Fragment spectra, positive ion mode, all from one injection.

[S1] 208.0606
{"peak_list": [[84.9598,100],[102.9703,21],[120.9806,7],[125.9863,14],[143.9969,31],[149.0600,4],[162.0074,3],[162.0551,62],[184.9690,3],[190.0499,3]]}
Precursor loses CH2O2 to 162.0551. Ion C10H10NO4+, likely [M+H]+ of C10H9NO4; structure open. Some main peaks are unassigned, so the spectrum may be mixed. RT 1.7 min.

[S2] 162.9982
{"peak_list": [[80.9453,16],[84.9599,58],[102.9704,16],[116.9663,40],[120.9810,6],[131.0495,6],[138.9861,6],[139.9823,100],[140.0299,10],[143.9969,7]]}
Likely inorganic or metal-containing ion. This scan alone may not settle the call. Confidence 0.77. RT 1.8 min.

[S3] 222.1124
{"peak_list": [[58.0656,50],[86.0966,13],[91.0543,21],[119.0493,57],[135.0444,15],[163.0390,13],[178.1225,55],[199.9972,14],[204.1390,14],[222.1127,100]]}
Precursor loses CO2 to 178.1225, C3H9N to 163.0390. Tentative composition C12H16NO3+. Confidence 0.77. RT 1.8 min.

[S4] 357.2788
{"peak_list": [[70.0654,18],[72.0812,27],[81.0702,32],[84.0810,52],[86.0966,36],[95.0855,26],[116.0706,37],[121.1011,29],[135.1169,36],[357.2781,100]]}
Fragments with one fitting formula: 135.1169 C10H15+, 116.0706 C5H10NO2+, 95.0855 C7H11+, 86.0966 C5H12N+, 84.0810 C5H10N+, 81.0702 C6H9+, 72.0812 C4H10N+, 70.0654 C4H8N+. Often a marker: 86.0966 (leucine or isoleucine immonium), 84.0810 (lysine or pipecolate immonium), 70.0654 (proline immonium); isomers are possible. No confident formula. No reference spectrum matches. RT 1.8 min.

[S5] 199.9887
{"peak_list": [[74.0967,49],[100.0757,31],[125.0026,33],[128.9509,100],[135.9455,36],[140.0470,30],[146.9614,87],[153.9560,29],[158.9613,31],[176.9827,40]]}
Likely inorganic or metal-containing ion. Confidence 0.80. RT 1.8 min.

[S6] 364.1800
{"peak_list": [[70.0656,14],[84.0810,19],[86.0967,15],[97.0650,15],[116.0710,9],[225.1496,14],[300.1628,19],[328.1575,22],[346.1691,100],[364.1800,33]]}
Precursor loses H2O to 346.1691, CH2O2 + H2O to 300.1628. Fragments with one fitting formula: 116.0710 C5H10NO2+, 86.0967 C5H12N+, 84.0810 C5H10N+, 70.0656 C4H8N+. Often a marker: 84.0810 (lysine or pipecolate immonium); isomers are possible. Ranked ion formulas (unconfirmed): C16H30NO6S+ (97% of fragment height). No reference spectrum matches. RT 1.8 min.

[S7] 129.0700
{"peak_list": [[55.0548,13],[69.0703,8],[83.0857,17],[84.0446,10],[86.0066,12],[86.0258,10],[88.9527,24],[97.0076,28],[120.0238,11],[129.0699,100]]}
Fragments with one fitting formula: 55.0548 C4H7+. No confident formula. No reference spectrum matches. RT 1.8 min.

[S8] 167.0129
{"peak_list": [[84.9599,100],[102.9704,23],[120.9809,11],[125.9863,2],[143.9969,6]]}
Likely inorganic or metal-containing ion. Confidence 0.80. RT 1.9 min.

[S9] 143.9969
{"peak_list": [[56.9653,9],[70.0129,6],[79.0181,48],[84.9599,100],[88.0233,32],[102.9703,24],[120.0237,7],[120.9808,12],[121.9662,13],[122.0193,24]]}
Likely inorganic or metal-containing ion. This scan alone may not settle the call. Confidence 0.78. RT 1.9 min.

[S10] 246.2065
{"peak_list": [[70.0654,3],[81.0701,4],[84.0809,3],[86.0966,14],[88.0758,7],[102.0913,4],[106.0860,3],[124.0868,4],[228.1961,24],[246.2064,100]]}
Precursor loses H2O to 228.1961. Tentative composition C13H28NO3+. This scan alone may not settle the call. Confidence 0.73. RT 1.9 min.

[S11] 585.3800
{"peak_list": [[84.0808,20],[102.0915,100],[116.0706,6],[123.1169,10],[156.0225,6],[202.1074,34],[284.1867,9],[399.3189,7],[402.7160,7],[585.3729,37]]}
Fragments with one fitting formula: 123.1169 C9H15+, 116.0706 C5H10NO2+, 84.0808 C5H10N+. Often a marker: 84.0808 (lysine or pipecolate immonium); isomers are possible. No confident formula. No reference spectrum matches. RT 1.9 min.

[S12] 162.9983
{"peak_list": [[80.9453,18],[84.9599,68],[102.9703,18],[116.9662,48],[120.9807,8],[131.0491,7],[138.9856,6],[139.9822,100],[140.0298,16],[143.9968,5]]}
Likely inorganic or metal-containing ion. This scan alone may not settle the call. Confidence 0.72. RT 2.0 min.

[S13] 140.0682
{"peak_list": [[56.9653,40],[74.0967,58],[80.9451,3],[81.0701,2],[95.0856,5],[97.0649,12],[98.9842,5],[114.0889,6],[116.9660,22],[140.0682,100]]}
No confident formula. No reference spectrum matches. RT 2.0 min.

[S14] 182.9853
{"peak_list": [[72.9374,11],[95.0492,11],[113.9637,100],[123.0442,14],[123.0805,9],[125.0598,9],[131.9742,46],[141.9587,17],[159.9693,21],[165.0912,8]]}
Probably not a sample metabolite as such: iron adduct ion, FeC5H7N2O2+. This scan alone may not settle the call. Confidence 0.92. RT 2.0 min.

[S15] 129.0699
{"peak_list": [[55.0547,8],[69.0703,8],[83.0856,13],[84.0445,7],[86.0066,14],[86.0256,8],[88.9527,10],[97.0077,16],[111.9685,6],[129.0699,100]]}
Fragments with one fitting formula: 55.0547 C4H7+. No confident formula. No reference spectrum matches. RT 2.0 min.

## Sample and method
Mass spectrometer: Q Exactive
This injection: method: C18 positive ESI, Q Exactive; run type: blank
Data set: Amerindians UrbanizationGradient
